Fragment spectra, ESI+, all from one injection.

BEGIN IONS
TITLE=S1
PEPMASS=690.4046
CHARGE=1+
690.4064 100 C33H57N5NaO9+ precursor
672.3917 6 C33H55N5NaO8+ (loss of H2O)
580.3463 4
578.3221 23
577.3219 57
559.2952 3
479.2562 9
478.2483 19
453.1946 4
432.2496 7
416.2078 5
376.9969 5
227.0990 3
209.0876 3
END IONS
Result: Ion C33H57N5NaO9+, likely [M+Na]+ of C33H57N5O9; structure open. This scan alone may not settle the call. (p = 0.86). Elutes at 140 s.
Possible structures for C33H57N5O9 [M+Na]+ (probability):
  Stephensiolide F, CCCCCCC=CCCCC(=O)NC1C(=O)NC(CO)C(=O)NC(CO)C(=O)NC(C(C)C)C(=O)NC(C(C)CC)C(=O)OC1C: 24%
  other: 76%

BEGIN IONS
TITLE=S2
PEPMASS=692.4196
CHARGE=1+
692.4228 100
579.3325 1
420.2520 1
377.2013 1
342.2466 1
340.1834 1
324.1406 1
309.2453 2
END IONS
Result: Ion C33H59N5NaO9+, likely [M+Na]+ of C33H59N5O9; structure open. This scan alone may not settle the call. (p = 0.91). Elutes at 146 s.
Possible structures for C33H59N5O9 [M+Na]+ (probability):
  Stephensiolide I, CCCCCCCCCCCC(=O)NC1C(=O)NC(CO)C(=O)NC(CO)C(=O)NC(C(C)C)C(=O)NC(C(C)CC)C(=O)OC1C: 37%
  other: 63%

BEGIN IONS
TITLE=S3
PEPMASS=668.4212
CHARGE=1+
668.4149 54 C33H58N5O9+ precursor
651.4136 28
650.4073 35 C33H56N5O8+ (loss of H2O)
519.3157 42
420.2448 31
405.2328 100 C17H33N4O7+
318.2017 31 C14H28N3O5+
300.1914 32 C14H26N3O4+
274.1393 32 C11H20N3O5+
264.1932 52
256.1266 37
231.1713 38
86.0941 29
72.0815 44 C4H10N+
END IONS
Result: Tentative composition C33H58N5O9+. (p = 0.80). Elutes at 140 s.
Possible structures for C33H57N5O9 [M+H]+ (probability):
  Stephensiolide F, CCCCCCC=CCCCC(=O)NC1C(=O)NC(CO)C(=O)NC(CO)C(=O)NC(C(C)C)C(=O)NC(C(C)CC)C(=O)OC1C: 21%
  other: 79%

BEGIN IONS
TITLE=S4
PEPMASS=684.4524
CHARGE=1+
684.4521 100 C34H62N5O9+ precursor
553.3652 59 C33H49N2O5+
535.3660 65
535.3413 80 C29H47N2O7+
422.2584 36 C17H36N5O7+
420.2487 29 C22H34N3O5+
419.2511 90
404.2668 36
401.2357 40
270.1426 59
268.1984 31
245.1886 40 C17H25O+
86.0971 61 C5H12N+
72.0789 48 C4H10N+
END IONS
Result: Ion C34H62N5O9+, likely [M+H]+ of C34H61N5O9; structure open. Class: Peptidomimetics. This scan alone may not settle the call. (p = 0.92). Elutes at 150 s.
Possible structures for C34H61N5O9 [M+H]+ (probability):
  Stephensiolide K, CCCCCCCCCCCC(=O)NC1C(=O)NC(CO)C(=O)NC(CO)C(=O)NC(C(C)CC)C(=O)NC(C(C)CC)C(=O)OC1C: 12%
  other: 88%

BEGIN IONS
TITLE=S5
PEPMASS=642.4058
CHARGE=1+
394.2303 20
307.2050 23 C22H27O+
297.2141 21
256.1920 34
239.1845 38 C12H23N4O+
238.1817 64 C14H24NO2+
187.1048 21
159.1115 22 C7H15N2O2+
147.0748 21
111.0611 20
86.0956 44 C5H12N+
74.0631 23
73.0772 17 C3H9N2+
72.0810 100 C4H10N+
END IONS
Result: Ion C31H56N5O9+, likely [M+H]+ of C31H55N5O9; structure open. This scan alone may not settle the call. (p = 0.93). Elutes at 134 s.
Possible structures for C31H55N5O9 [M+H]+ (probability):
  Stephensiolide D, CCCCCCCCCC(=O)NC1C(=O)NC(CO)C(=O)NC(CO)C(=O)NC(C(C)C)C(=O)NC(C(C)CC)C(=O)OC1C: 44%
  other: 56%

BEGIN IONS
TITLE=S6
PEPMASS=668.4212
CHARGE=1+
668.4205 100 C33H58N5O9+ precursor
651.4134 7
650.4005 18
551.3337 6 C29H47N2O8+
537.3242 10 C27H45N4O7+
470.2639 4 C21H36N5O7+
406.2392 8
405.2335 30
392.2580 5
360.3000 5 C22H38N3O+
351.2385 4
318.2003 4 C14H28N3O5+
274.1417 5 C16H20NO3+
264.1974 8 C16H26NO2+
END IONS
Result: Tentative composition C33H58N5O9+. This scan alone may not settle the call. (p = 0.79). Elutes at 140 s.
Possible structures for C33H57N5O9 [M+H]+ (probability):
  Stephensiolide F, CCCCCCC=CCCCC(=O)NC1C(=O)NC(CO)C(=O)NC(CO)C(=O)NC(C(C)C)C(=O)NC(C(C)CC)C(=O)OC1C: 15%
  other: 85%

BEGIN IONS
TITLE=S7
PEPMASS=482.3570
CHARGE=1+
482.3614 100 C26H48N3O5+ precursor
467.3727 11
467.3062 13
455.3682 38
454.3659 93 C25H48N3O4+ (loss of CO)
411.3170 20 C23H43N2O4+ (loss of C3H5NO)
383.2891 16 C21H39N2O4+ (loss of C5H9NO)
355.2860 18
312.2460 30
298.2310 10
295.2356 13 C17H31N2O2+
294.2471 15
189.1265 53 C13H17O+
140.1407 16
END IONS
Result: Ion C26H48N3O5+, likely [M+H]+ of C26H47N3O5; structure open. This scan alone may not settle the call. (p = 0.86). Elutes at 147 s.

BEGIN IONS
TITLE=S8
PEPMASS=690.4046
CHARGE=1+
690.4080 100 C33H57N5NaO9+ precursor
674.4002 2
646.3703 2
630.3665 2 C32H53N3NaO8+ (loss of CH4N2O)
577.3121 4
561.3169 1
551.4816 1
549.4769 2
478.2573 2
462.2587 1
442.2283 1
430.2245 2
274.1421 1
86.0927 2
END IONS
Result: Ion C33H57N5NaO9+, likely [M+Na]+ of C33H57N5O9; structure open. Class: Peptidomimetics. This scan alone may not settle the call. (p = 0.87). Elutes at 141 s.
Possible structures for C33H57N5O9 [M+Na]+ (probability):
  Stephensiolide F, CCCCCCC=CCCCC(=O)NC1C(=O)NC(CO)C(=O)NC(CO)C(=O)NC(C(C)C)C(=O)NC(C(C)CC)C(=O)OC1C: 24%
  other: 76%

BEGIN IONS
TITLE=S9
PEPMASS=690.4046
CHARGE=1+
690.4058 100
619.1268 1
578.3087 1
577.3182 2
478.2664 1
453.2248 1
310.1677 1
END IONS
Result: Ion C33H57N5NaO9+, likely [M+Na]+ of C33H57N5O9; structure open. This scan alone may not settle the call. (p = 0.86). Elutes at 140 s.
Possible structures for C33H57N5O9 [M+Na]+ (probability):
  Stephensiolide F, CCCCCCC=CCCCC(=O)NC1C(=O)NC(CO)C(=O)NC(CO)C(=O)NC(C(C)C)C(=O)NC(C(C)CC)C(=O)OC1C: 24%
  other: 76%

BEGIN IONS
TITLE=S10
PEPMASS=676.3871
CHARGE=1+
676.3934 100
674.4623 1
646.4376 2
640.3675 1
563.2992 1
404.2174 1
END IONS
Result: Tentative composition C32H55N5NaO9+. This ion alone may not settle the call. (p = 0.73). Elutes at 135 s.

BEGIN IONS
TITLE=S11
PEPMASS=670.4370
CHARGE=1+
670.4421 100 C33H60N5O9+ precursor
653.4241 10
652.4254 11 C33H58N5O8+ (loss of H2O)
557.3705 14
540.3365 10
539.3412 12
522.3345 7
521.3380 13
406.2244 14
405.2355 44
405.1993 9 C16H29N4O8+
318.2001 27 C14H28N3O5+
296.2498 6
214.0778 10
END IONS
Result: Tentative composition C33H60N5O9+. This scan alone may not settle the call. (p = 0.70). Elutes at 146 s.
Possible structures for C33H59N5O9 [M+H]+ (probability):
  Stephensiolide I, CCCCCCCCCCCC(=O)NC1C(=O)NC(CO)C(=O)NC(CO)C(=O)NC(C(C)C)C(=O)NC(C(C)CC)C(=O)OC1C: 25%
  CCCCCCCCC1OC(=O)CN=C(O)C(C(C)O)N=C(O)C(CO)N=C(O)C(C(C)C)N=C(O)C(CC(C)C)N(C)C(=O)C1C: 3%
  other: 72%

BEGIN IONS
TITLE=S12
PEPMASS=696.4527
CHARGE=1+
434.2603 20
361.2401 20
337.2451 17
292.2259 33 C18H30NO2+
278.2111 22 C17H28NO2+
256.1322 17 C16H18NO2+
222.0842 18
159.1128 20 C7H15N2O2+
155.1189 17 C8H15N2O+
132.1003 21
86.0971 100 C5H12N+
74.0580 22
72.0809 70 C4H10N+
60.0437 38 C2H6NO+
END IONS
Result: Tentative composition C35H62N5O9+. This scan alone may not settle the call. (p = 0.73). Elutes at 149 s.
Possible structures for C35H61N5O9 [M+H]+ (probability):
  Stephensiolide J, CCCCCCCCC=CCCCC(=O)NC1C(=O)NC(CO)C(=O)NC(CO)C(=O)NC(C(C)C)C(=O)NC(C(C)CC)C(=O)OC1C: 24%
  other: 76%

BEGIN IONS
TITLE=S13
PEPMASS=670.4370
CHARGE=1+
561.3461 33
335.2267 58 C14H31N4O5+
284.2229 55 C16H30NO3+
267.2113 47 C20H27+
266.2146 70
231.1671 29
170.1353 33
159.1126 39 C7H15N2O2+
129.0599 28
86.0973 54 C5H12N+
74.0578 38
72.0808 100 C4H10N+
60.0455 29 C2H6NO+
56.0485 27 C3H6N+
END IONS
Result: Ion C33H60N5O9+, likely [M+H]+ of C33H59N5O9; structure open. This scan alone may not settle the call. (p = 0.91). Elutes at 146 s.
Possible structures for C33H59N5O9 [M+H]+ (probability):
  Stephensiolide I, CCCCCCCCCCCC(=O)NC1C(=O)NC(CO)C(=O)NC(CO)C(=O)NC(C(C)C)C(=O)NC(C(C)CC)C(=O)OC1C: 19%
  other: 81%

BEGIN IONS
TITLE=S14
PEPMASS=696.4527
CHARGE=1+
434.2588 16 C18H36N5O7+
430.2709 11
361.2531 9 C26H33O+
337.2458 9
292.2265 17 C18H30NO2+
278.2116 17 C17H28NO2+
173.1265 14
143.0788 9
132.0992 10
87.1000 10
86.0962 100 C5H12N+
74.0584 10
72.0805 43 C4H10N+
60.0445 30 C2H6NO+
END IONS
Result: Tentative composition C35H62N5O9+. This scan alone may not settle the call. (p = 0.73). Elutes at 148 s.
Possible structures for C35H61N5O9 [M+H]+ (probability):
  Stephensiolide J, CCCCCCCCC=CCCCC(=O)NC1C(=O)NC(CO)C(=O)NC(CO)C(=O)NC(C(C)C)C(=O)NC(C(C)CC)C(=O)OC1C: 24%
  other: 76%

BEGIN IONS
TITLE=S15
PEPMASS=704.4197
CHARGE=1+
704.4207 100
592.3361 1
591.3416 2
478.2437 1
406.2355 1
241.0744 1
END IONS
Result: Tentative composition C34H59N5NaO9+. This ion alone may not settle the call. (p = 0.78). Elutes at 145 s.

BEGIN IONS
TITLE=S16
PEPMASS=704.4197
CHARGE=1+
704.4214 100 C34H59N5NaO9+ precursor
686.3998 5
660.3989 6
643.3660 3 C32H52N4NaO8+ (loss of C2H7NO)
593.3431 3
592.3397 16
591.3339 54
545.3235 3
492.2700 8
479.2537 3
478.2504 13
467.2517 3
441.2258 3
417.2100 3
END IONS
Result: Tentative composition C34H59N5NaO9+. This ion alone may not settle the call. (p = 0.72). Elutes at 145 s.

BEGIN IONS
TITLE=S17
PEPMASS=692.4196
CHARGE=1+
692.4187 100 C33H59N5NaO9+ precursor
675.4068 8
674.3192 5
649.4412 6
631.4052 6 C32H56N4NaO7+ (loss of CH3NO2)
593.3489 9
580.3434 24
579.3398 56
533.3209 12
480.2672 24
466.2448 6
444.2382 5
310.1295 7
173.1339 9
END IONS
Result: Ion C33H59N5NaO9+, likely [M+Na]+ of C33H59N5O9; structure open. This scan alone may not settle the call. (p = 0.91). Elutes at 146 s.
Possible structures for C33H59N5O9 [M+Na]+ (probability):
  Stephensiolide I, CCCCCCCCCCCC(=O)NC1C(=O)NC(CO)C(=O)NC(CO)C(=O)NC(C(C)C)C(=O)NC(C(C)CC)C(=O)OC1C: 37%
  other: 63%

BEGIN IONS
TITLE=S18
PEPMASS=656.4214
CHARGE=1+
656.4217 100 C32H58N5O9+ precursor
639.4155 11
638.4071 24 C32H56N5O8+ (loss of H2O)
543.3365 6
540.3406 9
539.3502 9
521.3253 12 C28H45N2O7+
426.2489 4 C22H36NO7+
419.2482 6 C18H35N4O7+
391.2180 24
354.2354 4
304.1879 5
256.1278 5 C11H18N3O4+
72.0820 6 C4H10N+
END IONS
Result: Ion C32H58N5O9+, likely [M+H]+ of C32H57N5O9; structure open. (p = 0.75). Elutes at 139 s.
Possible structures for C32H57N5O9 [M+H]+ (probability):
  Globomycin, CCCCCCC1OC(=O)CN=C(O)C(C(C)O)N=C(O)C(CO)N=C(O)C(C(C)CC)N=C(O)C(CC(C)C)N(C)C(=O)C1C: 43%
  Stephensiolide G, CCCCCCCCCCCC(=O)NC1C(=O)NC(CO)C(=O)NC(CO)C(=O)NC(C(C)C)C(=O)NC(C(C)C)C(=O)OC1C: 9%
  other: 48%

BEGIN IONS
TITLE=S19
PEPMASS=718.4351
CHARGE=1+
718.4372 100 C35H61N5NaO9+ precursor
713.9326 1
700.4083 1
607.3265 1
605.3424 1
588.3346 1
587.3372 1 C29H48N4NaO7+
506.2917 1
492.2749 1
475.2545 1
427.2124 1 C17H32N4NaO7+
408.1201 1
274.1738 1
END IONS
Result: Tentative composition C35H61N5NaO9+. This ion alone may not settle the call. (p = 0.70). Elutes at 149 s.

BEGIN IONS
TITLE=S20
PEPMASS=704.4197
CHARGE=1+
704.4214 100 C34H59N5NaO9+ precursor
674.4123 5 C33H57N5NaO8+ (loss of CH2O)
660.3771 8 C33H55N3NaO9+ (loss of CH4N2)
593.3331 5
592.3406 8
591.3431 38
573.3419 5
542.3171 5
489.2262 5 C22H34N4NaO7+
478.2541 25
453.1836 8
366.1530 8
355.1996 5
226.1204 5
END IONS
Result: Tentative composition C34H59N5NaO9+. This ion alone may not settle the call. (p = 0.73). Elutes at 146 s.

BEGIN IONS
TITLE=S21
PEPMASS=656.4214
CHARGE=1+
638.4106 100 C32H56N5O8+ (loss of H2O)
543.3380 44
539.3358 77 C28H47N2O8+
521.3298 67 C27H45N4O6+
482.3528 47
422.2656 46 C22H36N3O5+
405.2320 67 C17H33N4O7+
404.2545 49 C22H34N3O4+
392.2235 45 C18H34NO8+
391.2228 86 C21H31N2O5+
256.1299 67
217.1543 54 C10H21N2O3+
157.0605 57 C6H9N2O3+
72.0813 73 C4H10N+
END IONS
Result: Tentative composition C32H58N5O9+. (p = 0.58). Elutes at 139 s.
Possible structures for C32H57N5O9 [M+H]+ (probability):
  Globomycin, CCCCCCC1OC(=O)CN=C(O)C(C(C)O)N=C(O)C(CO)N=C(O)C(C(C)CC)N=C(O)C(CC(C)C)N(C)C(=O)C1C: 31%
  Stephensiolide G, CCCCCCCCCCCC(=O)NC1C(=O)NC(CO)C(=O)NC(CO)C(=O)NC(C(C)C)C(=O)NC(C(C)C)C(=O)OC1C: 7%
  other: 62%

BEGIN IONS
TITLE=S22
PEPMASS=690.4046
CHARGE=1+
690.4020 92 C33H57N5NaO9+ precursor
674.3958 11
662.4168 11
648.3824 11 C32H55N3NaO9+ (loss of CH2N2)
628.3613 10 C31H51N5NaO7+ (loss of C2H6O2)
580.3353 20
579.3372 100
577.3177 54
561.3194 9
533.3260 13
478.2515 25
467.2493 14
466.2494 24
442.2346 10
END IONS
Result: Ion C33H57N5NaO9+, likely [M+Na]+ of C33H57N5O9; structure open. This scan alone may not settle the call. (p = 0.84). Elutes at 141 s.
Possible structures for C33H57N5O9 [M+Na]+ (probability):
  Stephensiolide F, CCCCCCC=CCCCC(=O)NC1C(=O)NC(CO)C(=O)NC(CO)C(=O)NC(C(C)C)C(=O)NC(C(C)CC)C(=O)OC1C: 24%
  other: 76%

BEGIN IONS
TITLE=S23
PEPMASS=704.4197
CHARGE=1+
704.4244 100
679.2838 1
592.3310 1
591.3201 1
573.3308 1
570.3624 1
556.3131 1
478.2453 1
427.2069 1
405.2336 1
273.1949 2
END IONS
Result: Tentative composition C34H59N5NaO9+. This ion alone may not settle the call. (p = 0.71). Elutes at 146 s.

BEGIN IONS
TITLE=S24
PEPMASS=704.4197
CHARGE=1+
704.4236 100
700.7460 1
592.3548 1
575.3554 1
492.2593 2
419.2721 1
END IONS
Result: Tentative composition C34H59N5NaO9+. This ion alone may not settle the call. (p = 0.76). Elutes at 146 s.

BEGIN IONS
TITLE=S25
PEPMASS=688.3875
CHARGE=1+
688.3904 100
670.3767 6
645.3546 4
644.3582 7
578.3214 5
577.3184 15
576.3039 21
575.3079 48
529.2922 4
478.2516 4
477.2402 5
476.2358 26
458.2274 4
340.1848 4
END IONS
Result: Neutral losses: H2O to 670.3767. Elutes at 136 s.

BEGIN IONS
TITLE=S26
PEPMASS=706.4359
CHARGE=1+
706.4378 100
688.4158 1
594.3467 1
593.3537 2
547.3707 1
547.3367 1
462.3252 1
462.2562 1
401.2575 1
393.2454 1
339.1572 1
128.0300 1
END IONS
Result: Ion C34H61N5NaO9+, likely [M+Na]+ of C34H61N5O9; structure open. Class: Peptidomimetics. This scan alone may not settle the call. (p = 0.91). Elutes at 150 s.
Possible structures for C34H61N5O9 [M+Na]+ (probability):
  Stephensiolide K, CCCCCCCCCCCC(=O)NC1C(=O)NC(CO)C(=O)NC(CO)C(=O)NC(C(C)CC)C(=O)NC(C(C)CC)C(=O)OC1C: 17%
  CCCCCCC1CC(=O)NC(CC(C)C)C(=O)NC(CO)C(=O)NC(C(C)O)C(=O)NC(CC(C)C)C(=O)NC(C(C)CC)C(=O)O1 (in silico): 3%
  other: 80%

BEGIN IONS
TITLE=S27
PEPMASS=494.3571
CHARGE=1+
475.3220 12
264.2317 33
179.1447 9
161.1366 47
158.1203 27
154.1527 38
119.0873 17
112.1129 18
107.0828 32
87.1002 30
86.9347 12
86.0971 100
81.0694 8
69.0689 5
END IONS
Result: Tentative composition C27H48N3O5+. This scan alone may not settle the call. Elutes at 148 s.

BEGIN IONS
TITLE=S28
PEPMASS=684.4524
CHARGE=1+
684.4561 100 C34H62N5O9+ precursor
667.4413 11
666.4417 15 C34H60N5O8+ (loss of H2O)
554.3575 9
553.3726 7
553.3544 9 C28H49N4O7+
440.2673 6
420.2584 9
419.2459 40 C18H35N4O7+
405.2368 6
332.2110 10 C22H26N3+
319.2029 6
147.0742 6
86.0959 9 C5H12N+
END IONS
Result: Tentative composition C34H62N5O9+. (p = 0.65). Elutes at 150 s.
Possible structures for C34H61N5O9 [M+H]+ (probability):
  CCCCCCCCC1OC(=O)CN=C(O)C(C(C)O)N=C(O)C(CO)N=C(O)C(C(C)CC)N=C(O)C(CC(C)C)N(C)C(=O)C1C: 38%
  Stephensiolide K, CCCCCCCCCCCC(=O)NC1C(=O)NC(CO)C(=O)NC(CO)C(=O)NC(C(C)CC)C(=O)NC(C(C)CC)C(=O)OC1C: 12%
  CCCCCCCCCCC1OC(=O)CNC(=O)C(CO)NC(=O)C(CO)NC(=O)C(C(C)CC)NC(=O)C(CCC)N(C)C(=O)C1C: 5%
  other: 45%

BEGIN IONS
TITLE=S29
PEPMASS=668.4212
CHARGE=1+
420.2457 17
351.2218 27 C14H31N4O6+
333.2119 15 C14H29N4O5+
323.2314 23 C18H31N2O3+
265.2030 20 C14H25N4O+
264.1969 27 C16H26NO2+
238.1186 15 C11H16N3O3+
237.2027 17
231.1680 14
152.1087 21
132.1021 14 C6H14NO2+
86.0957 66 C5H12N+
74.0591 16 C3H8NO+
72.0807 100 C4H10N+
END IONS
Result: Tentative composition C33H58N5O9+. This scan alone may not settle the call. (p = 0.79). Elutes at 140 s.
Possible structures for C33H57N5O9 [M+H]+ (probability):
  Stephensiolide F, CCCCCCC=CCCCC(=O)NC1C(=O)NC(CO)C(=O)NC(CO)C(=O)NC(C(C)C)C(=O)NC(C(C)CC)C(=O)OC1C: 15%
  other: 85%

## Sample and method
Organism or sample type: Antarctic bacteria
Mass spectrometer: Agilent QTOF
Study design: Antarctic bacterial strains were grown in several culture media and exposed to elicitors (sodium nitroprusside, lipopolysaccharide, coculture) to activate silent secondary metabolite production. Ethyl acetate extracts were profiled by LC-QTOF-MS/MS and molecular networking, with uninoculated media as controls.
Run details: medium: M1; treatment: sodium nitroprusside (SNP)
Data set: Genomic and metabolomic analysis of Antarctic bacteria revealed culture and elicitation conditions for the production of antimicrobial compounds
Keywords: Metabolome, Antarctic, Bacteria
Repository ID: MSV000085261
